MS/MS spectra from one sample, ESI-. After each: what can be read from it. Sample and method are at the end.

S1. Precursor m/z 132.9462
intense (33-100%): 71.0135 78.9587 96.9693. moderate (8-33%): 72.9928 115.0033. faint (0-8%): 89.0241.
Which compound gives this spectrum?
Reads as inorganic or metal-containing ion. Estimated probability 0.80. The spectrum may be mixed. Elutes at 1.2 min. CE 35.

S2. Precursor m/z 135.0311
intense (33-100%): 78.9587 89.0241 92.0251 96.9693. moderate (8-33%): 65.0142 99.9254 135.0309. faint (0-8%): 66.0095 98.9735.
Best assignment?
Best ion formula, uncertain: C5H3N4O-. May be an in-source fragment. The spectrum may be mixed. Elutes at 1.2 min. CE 35.

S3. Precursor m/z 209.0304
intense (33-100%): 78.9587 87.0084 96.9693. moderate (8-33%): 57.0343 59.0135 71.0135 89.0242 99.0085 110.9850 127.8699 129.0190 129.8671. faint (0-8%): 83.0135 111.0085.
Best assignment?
Ion C6H9O8-, likely [M-H]- of C6H10O8; structure open. Some main peaks are unassigned, so the spectrum may be mixed. The spectrum may be mixed. Elutes at 1.1 min. CE 35.

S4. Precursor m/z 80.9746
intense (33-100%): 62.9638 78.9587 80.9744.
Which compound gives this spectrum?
Ion formula H2O3P-; adduct and structure open. May be an in-source fragment. Elutes at 1.1 min. CE 35.

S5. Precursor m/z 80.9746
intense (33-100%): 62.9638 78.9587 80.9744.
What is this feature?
Ion formula H2O3P-; adduct and structure open. May be an in-source fragment. Elutes at 1.2 min. CE 35.

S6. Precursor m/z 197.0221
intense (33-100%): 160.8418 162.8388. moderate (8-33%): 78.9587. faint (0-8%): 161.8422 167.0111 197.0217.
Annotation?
Reads as inorganic or metal-containing ion. Estimated probability 0.80. Elutes at 1.2 min. CE 35.

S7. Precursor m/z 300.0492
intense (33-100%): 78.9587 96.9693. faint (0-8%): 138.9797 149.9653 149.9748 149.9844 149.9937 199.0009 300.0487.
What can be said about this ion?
[M-H]- of C8H16NO9P; best candidate, uncertain: N-Acetyl-D-Glucosamine 6-Phosphate, CC(=O)NC1C(O)OC(COP(=O)(O)O)C(O)C1O. Estimated probability 0.61. Elutes at 1.2 min. CE 35.
Possible structures for C8H16NO9P [M-H]- (probability): 0.61 N-Acetyl-D-Glucosamine 6-Phosphate, CC(=O)NC1C(O)OC(COP(=O)(O)O)C(O)C1O; 0.07 CC(=O)NC(C=O)C(O)C(O)C(O)COP(=O)(O)O; 0.32 something else
Annotated peaks: 300.0487 = precursor; 199.0009 = C4H8O7P-; 96.9693 = H2O4P-; 78.9587 = O3P-

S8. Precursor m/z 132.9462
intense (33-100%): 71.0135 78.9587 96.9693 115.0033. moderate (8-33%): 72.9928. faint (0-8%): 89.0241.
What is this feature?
Reads as inorganic or metal-containing ion. Estimated probability 0.80. The spectrum may be mixed. Elutes at 1.1 min. CE 35.

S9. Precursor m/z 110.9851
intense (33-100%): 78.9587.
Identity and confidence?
Likely Methyl dihydrogen phosphate, COP(=O)(O)O (CH5O4P, [M-H]-). Estimated probability 0.81. Elutes at 1.2 min. CE 35.
Possible structures for CH5O4P [M-H]- (probability): 0.81 Methyl dihydrogen phosphate, COP(=O)(O)O; 0.19 something else
Annotated peaks: 78.9587 = O3P- metaphosphate

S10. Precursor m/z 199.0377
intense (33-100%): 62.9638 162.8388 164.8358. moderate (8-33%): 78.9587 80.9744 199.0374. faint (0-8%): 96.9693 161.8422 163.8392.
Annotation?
Ion C5H12O6P-, likely [M-H]- of C5H13O6P; structure open. Some main peaks are unassigned, so the spectrum may be mixed. Elutes at 1.1 min. CE 35.

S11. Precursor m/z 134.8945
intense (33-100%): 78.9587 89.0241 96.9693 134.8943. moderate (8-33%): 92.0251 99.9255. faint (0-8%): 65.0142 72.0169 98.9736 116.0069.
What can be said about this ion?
Reads as inorganic or metal-containing ion. Estimated probability 0.80. Elutes at 1.1 min. CE 35.

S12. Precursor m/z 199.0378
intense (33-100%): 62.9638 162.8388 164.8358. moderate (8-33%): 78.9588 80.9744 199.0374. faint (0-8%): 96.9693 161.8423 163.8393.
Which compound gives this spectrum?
Ion C5H12O6P-, likely [M-H]- of C5H13O6P; structure open. Some main peaks are unassigned, so the spectrum may be mixed. Elutes at 1.2 min. CE 35.

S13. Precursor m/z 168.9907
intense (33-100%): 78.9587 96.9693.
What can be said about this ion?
Likely Glyceraldehyde 3-phosphate, O=CC(O)COP(=O)(O)O (C3H7O6P, [M-H]-). Estimated probability 0.72. Elutes at 1.1 min. CE 35.
Possible structures for C3H7O6P [M-H]- (probability): 0.72 Glyceraldehyde 3-phosphate, O=CC(O)COP(=O)(O)O; 0.28 something else
Annotated peaks: 96.9693 = H2O4P- dihydrogen phosphate; 78.9587 = O3P- metaphosphate

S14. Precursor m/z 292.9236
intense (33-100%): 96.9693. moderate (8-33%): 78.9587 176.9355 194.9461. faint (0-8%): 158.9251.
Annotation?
Reads as inorganic or metal-containing ion. Estimated probability 0.80. Elutes at 1.2 min. CE 35.

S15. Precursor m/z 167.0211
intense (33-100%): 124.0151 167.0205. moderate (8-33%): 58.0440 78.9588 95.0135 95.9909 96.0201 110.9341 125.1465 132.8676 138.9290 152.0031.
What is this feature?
[M-H]- of C5H4N4O3; best candidate, uncertain: Uric acid, O=c1[nH]c(=O)c2[nH]c(O)nc2[nH]1. Elutes at 1.2 min. CE 35.

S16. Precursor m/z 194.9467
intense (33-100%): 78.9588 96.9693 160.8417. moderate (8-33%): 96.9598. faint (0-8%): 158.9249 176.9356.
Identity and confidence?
Reads as inorganic or metal-containing ion. Estimated probability 0.80. Elutes at 1.2 min. CE 35.

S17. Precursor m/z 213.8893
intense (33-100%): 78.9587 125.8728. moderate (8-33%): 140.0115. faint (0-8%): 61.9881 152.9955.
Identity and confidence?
Reads as inorganic or metal-containing ion. Estimated probability 0.80. Elutes at 1.2 min. CE 35.

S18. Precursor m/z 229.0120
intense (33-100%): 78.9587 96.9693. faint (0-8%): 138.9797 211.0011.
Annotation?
[M-H]- of C5H11O8P; best candidate, uncertain: Ribose-5-phosphate, O=CC(O)C(O)C(O)COP(=O)(O)O. Estimated probability 0.59. Elutes at 1.2 min. CE 35.
Possible structures for C5H11O8P [M-H]- (probability): 0.59 Ribose-5-phosphate, O=CC(O)C(O)C(O)COP(=O)(O)O; 0.08 Ribose 5-phosphate, O=P(O)(O)OCC1OC(O)C(O)C1O; 0.33 something else
Annotated peaks: 138.9797 = C2H4O5P- (loss of C3H6O3); 96.9693 = H2O4P-; 78.9587 = O3P-

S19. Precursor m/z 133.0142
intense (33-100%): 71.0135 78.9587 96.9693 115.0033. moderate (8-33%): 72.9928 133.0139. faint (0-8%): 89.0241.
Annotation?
Ion formula C4H5O5-; adduct and structure open. Some main peaks are unassigned, so the spectrum may be mixed. Elutes at 1.1 min. CE 35.

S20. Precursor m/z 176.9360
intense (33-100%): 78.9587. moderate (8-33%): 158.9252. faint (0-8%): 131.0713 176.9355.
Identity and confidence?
Reads as inorganic or metal-containing ion. A better scan would help confirm this. Estimated probability 0.78. Elutes at 1.2 min. CE 35.

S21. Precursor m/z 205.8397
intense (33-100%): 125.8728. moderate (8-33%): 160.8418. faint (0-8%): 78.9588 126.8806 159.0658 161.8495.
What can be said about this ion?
Reads as inorganic or metal-containing ion. Estimated probability 0.80. Elutes at 1.1 min. CE 35.

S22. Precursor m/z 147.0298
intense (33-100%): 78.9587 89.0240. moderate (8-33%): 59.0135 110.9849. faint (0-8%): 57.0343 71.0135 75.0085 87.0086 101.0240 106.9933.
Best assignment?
Ion formula C5H7O5-; adduct and structure open. Some main peaks are unassigned, so the spectrum may be mixed. Elutes at 1.1 min. CE 35.

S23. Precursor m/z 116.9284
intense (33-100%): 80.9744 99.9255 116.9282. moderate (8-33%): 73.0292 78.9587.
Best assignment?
Reads as inorganic or metal-containing ion. Estimated probability 0.80. Elutes at 1.1 min. CE 35.

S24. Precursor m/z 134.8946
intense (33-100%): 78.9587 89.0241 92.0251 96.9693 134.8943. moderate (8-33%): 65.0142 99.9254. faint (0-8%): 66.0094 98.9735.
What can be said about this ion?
Reads as inorganic or metal-containing ion. A better scan would help confirm this. Estimated probability 0.78. The spectrum may be mixed. Elutes at 1.2 min. CE 35.

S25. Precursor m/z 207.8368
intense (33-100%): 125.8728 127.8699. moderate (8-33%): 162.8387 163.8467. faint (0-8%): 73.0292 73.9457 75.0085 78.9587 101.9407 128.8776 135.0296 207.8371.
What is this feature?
Reads as inorganic or metal-containing ion. Estimated probability 0.80. Elutes at 1.2 min. CE 35.

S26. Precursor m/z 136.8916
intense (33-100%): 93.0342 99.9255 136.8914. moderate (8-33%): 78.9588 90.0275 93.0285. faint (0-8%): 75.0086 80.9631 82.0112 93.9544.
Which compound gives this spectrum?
Reads as inorganic or metal-containing ion. A better scan would help confirm this. Estimated probability 0.78. Elutes at 1.2 min. CE 35.

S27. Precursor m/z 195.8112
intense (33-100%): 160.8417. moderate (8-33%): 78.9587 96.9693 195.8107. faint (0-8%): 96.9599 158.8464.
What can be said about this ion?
Reads as inorganic or metal-containing ion. Estimated probability 0.80. Elutes at 1.2 min. CE 35.

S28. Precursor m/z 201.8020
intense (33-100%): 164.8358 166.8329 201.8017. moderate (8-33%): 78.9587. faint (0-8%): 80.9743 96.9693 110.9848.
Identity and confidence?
Reads as inorganic or metal-containing ion. Estimated probability 0.80. Elutes at 1.1 min. CE 35.

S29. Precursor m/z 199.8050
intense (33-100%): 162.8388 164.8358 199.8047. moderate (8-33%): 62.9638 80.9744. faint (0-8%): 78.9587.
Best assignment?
Reads as inorganic or metal-containing ion. Estimated probability 0.80. Elutes at 1.2 min. CE 35.

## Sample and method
Organism: Homo sapiens
Instrument: Thermo Fusion Tribrid Orbitrap
Sample: clinical group: non-IBD control; material: colon biopsy; treatment: none (non-IBD control); sample source: Biopsy; chromatography: Reversed phase; ACQUITY UPLC CSH C18 (100 x 1 mm, 1.7 um); factor: Control
Dataset: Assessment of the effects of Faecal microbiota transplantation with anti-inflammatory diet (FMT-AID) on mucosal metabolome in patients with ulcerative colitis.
